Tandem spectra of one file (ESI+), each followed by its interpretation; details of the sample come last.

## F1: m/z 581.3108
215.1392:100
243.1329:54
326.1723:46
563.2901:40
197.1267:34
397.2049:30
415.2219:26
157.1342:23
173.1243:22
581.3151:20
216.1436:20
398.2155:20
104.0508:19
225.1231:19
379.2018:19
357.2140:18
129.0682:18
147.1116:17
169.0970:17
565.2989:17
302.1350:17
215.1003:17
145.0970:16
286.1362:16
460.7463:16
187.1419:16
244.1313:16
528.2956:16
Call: Low-mass fragments fit 157.1342 C8H17N2O+, 145.0970 C6H13N2O2+. It comes off at 208 s.

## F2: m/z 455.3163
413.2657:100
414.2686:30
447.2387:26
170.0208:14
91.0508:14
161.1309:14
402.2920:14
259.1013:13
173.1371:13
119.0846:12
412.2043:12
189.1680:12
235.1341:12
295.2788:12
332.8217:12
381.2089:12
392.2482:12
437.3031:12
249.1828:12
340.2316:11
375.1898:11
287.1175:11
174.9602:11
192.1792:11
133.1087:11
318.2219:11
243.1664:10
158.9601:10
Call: Best ion formula, uncertain: C29H43O4+. This scan alone may not settle the call. Much of the strong signal is not assigned to this ion. It comes off at 361 s.

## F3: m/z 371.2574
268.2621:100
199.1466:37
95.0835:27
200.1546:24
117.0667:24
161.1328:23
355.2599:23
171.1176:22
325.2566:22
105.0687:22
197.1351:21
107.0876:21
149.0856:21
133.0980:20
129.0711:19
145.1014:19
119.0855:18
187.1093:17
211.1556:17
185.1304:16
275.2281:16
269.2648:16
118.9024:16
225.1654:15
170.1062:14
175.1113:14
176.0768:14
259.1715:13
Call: Best ion formula, uncertain: C24H35O3+. Much of the strong signal is not assigned to this ion. It comes off at 370 s.

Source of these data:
Organism or sample type: Mus musculus
MS platform: maXis
Study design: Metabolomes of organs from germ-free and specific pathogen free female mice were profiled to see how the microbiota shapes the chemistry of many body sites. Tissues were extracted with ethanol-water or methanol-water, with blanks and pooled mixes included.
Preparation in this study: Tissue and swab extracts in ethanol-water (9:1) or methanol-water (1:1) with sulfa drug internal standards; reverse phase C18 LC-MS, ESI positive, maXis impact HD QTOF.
Extract: methanol-water (1:1)
Genotype: specific pathogen free
Sex: female
Health: healthy
Method: extraction methanol-water (1:1); C18 positive ESI
Data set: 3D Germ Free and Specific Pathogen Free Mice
